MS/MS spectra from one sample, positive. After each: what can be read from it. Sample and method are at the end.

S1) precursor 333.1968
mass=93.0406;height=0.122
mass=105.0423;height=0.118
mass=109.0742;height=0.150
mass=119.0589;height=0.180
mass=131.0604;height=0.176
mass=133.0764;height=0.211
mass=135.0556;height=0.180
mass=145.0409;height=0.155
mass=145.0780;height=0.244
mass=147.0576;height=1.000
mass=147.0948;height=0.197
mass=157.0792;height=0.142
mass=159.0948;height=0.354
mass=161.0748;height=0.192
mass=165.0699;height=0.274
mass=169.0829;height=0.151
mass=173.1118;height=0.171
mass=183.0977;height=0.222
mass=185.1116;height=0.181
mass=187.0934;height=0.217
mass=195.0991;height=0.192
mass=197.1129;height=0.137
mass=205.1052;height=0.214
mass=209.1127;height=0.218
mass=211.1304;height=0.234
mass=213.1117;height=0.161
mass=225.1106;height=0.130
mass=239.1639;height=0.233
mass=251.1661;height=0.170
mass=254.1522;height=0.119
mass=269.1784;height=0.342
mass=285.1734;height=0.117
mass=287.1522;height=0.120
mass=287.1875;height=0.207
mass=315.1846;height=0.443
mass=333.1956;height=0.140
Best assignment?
Neutral losses: H2O to 315.1846. Small ions: 133.0764 C8H9N2+, 131.0604 C8H7N2+. Retention 3.5 min.

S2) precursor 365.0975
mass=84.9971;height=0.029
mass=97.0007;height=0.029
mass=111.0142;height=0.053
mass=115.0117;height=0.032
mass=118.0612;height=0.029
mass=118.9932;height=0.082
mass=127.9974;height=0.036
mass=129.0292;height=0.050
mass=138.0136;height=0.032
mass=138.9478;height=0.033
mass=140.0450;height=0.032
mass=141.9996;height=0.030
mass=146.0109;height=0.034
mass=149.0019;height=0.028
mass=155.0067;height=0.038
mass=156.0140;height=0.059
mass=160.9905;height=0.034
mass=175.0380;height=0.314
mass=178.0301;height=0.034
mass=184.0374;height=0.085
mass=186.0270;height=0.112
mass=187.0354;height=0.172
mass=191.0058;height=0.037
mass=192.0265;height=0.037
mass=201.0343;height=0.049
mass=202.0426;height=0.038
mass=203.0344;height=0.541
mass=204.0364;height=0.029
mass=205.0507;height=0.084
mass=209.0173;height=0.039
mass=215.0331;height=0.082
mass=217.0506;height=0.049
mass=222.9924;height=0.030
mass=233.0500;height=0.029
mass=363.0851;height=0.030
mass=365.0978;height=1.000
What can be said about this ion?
Small ions: 140.0450 C5H6N3O2+. Tentative formulas, best first: C10H18N6O7P+ (score 0.12, explains 81%). Retention 0.3 min.

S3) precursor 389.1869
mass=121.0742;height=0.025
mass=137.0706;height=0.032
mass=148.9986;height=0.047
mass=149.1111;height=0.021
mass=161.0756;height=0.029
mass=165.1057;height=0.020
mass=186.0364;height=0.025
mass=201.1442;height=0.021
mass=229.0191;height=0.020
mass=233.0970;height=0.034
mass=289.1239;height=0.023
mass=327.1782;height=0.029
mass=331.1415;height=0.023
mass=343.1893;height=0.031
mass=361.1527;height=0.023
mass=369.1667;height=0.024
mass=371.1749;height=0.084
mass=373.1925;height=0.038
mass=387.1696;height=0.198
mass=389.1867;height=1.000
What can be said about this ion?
Tentative composition C24H25N2O3+. A better scan would help confirm this. Retention 3.4 min.

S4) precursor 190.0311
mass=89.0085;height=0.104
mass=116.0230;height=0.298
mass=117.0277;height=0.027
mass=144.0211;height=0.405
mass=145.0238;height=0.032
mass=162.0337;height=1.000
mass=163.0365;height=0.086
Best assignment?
Reads as calcium adduct ion (CaC6H13NOCl+). Estimated probability 0.62. Retention 1.5 min.

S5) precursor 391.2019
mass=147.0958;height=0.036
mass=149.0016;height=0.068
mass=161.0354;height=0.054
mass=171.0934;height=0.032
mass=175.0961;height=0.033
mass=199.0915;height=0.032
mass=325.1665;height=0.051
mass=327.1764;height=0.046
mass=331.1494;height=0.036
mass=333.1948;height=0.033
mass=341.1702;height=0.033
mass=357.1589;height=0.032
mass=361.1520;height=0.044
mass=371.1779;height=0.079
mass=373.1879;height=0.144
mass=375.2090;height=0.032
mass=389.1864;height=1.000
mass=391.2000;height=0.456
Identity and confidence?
Tentative composition C24H27N2O3+. A better scan would help confirm this. Retention 3.3 min.

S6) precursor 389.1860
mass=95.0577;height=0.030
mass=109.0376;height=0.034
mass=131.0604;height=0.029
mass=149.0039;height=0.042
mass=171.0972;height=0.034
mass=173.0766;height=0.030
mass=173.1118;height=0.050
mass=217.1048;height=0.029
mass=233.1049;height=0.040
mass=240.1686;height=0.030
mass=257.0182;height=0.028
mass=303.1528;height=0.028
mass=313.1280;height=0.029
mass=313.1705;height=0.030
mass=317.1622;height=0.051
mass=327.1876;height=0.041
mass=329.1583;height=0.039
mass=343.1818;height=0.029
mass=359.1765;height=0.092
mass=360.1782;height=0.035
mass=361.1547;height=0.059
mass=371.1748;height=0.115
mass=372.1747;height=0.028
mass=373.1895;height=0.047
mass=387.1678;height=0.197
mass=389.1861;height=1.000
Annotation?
Tentative composition C24H25N2O3+. A better scan would help confirm this. Retention 3.5 min.

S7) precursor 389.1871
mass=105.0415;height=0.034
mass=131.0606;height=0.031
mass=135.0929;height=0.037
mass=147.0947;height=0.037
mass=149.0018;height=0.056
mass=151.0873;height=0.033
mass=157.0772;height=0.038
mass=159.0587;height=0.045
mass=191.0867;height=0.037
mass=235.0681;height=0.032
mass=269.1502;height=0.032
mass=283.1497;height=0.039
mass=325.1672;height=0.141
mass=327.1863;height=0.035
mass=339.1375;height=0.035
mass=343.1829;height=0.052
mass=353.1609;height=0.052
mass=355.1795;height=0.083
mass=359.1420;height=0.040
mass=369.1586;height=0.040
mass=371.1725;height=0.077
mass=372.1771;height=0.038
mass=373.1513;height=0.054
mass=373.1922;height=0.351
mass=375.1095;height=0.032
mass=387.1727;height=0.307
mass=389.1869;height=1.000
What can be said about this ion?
Tentative composition C24H25N2O3+. A better scan would help confirm this. Retention 3.3 min.

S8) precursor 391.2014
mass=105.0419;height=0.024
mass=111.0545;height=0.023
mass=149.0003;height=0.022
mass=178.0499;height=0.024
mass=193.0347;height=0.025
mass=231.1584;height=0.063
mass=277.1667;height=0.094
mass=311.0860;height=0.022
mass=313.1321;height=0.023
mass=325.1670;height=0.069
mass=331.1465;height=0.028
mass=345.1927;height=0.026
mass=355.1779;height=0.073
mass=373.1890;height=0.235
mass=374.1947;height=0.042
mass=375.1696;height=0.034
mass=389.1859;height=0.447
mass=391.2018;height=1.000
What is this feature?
Tentative composition C24H27N2O3+. A better scan would help confirm this. Retention 3.3 min.

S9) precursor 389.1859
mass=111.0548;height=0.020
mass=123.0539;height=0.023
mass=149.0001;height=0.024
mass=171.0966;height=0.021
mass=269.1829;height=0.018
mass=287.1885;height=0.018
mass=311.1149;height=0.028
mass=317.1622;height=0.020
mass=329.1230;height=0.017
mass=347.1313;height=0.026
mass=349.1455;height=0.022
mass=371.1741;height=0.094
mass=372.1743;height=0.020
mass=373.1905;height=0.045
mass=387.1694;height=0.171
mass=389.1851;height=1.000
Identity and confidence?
Tentative composition C24H25N2O3+. A better scan would help confirm this. Retention 3.4 min.

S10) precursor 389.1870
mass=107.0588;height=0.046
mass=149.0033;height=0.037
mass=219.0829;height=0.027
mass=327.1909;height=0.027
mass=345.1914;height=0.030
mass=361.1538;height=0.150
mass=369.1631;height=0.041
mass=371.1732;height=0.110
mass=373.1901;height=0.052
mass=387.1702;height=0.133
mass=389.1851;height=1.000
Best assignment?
Tentative composition C24H25N2O3+. A better scan would help confirm this. Retention 3.4 min.

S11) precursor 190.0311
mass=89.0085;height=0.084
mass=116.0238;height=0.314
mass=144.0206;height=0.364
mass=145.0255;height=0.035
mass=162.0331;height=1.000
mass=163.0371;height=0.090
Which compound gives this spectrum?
Reads as calcium adduct ion (CaC6H13NOCl+). Estimated probability 0.62. Retention 1.5 min.

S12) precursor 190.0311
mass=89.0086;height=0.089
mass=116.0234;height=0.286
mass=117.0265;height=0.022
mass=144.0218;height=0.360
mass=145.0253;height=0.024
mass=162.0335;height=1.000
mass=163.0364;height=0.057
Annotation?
Reads as calcium adduct ion (CaC6H13NOCl+). Estimated probability 0.62. Retention 1.5 min.

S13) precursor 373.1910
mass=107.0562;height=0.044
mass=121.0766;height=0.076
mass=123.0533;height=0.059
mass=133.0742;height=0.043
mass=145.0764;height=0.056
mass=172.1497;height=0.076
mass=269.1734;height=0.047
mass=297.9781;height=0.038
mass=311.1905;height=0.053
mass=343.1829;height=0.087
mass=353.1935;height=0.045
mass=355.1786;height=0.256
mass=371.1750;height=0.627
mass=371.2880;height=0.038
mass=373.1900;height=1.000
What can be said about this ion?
Neutral losses: H2O to 355.1786. Small ions: 145.0764 C9H9N2+. Retention 3.5 min.

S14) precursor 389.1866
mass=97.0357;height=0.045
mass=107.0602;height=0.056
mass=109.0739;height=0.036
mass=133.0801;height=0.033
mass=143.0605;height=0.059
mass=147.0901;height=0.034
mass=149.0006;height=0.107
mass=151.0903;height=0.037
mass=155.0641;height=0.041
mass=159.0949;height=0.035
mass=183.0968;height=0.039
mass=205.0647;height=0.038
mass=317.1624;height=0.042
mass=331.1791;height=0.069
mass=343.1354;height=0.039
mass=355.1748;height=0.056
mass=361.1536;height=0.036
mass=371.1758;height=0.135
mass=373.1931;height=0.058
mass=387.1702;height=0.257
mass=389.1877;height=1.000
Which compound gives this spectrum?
Tentative composition C24H25N2O3+. A better scan would help confirm this. Retention 3.4 min.

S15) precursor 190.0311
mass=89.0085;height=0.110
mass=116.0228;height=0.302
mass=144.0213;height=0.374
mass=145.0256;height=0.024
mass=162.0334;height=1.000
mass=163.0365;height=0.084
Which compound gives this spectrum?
Reads as calcium adduct ion (CaC6H13NOCl+). Estimated probability 0.62. Retention 1.5 min.

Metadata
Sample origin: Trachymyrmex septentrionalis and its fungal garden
Acquired on: impact HD
Study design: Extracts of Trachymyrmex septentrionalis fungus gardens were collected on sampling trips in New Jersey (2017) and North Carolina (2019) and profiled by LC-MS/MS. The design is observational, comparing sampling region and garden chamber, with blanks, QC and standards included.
Latitude and longitude as deposited: 34.93 N, 79.35 W
Extract: dichloromethane:methanol 2:1
Material: fungus garden
Study: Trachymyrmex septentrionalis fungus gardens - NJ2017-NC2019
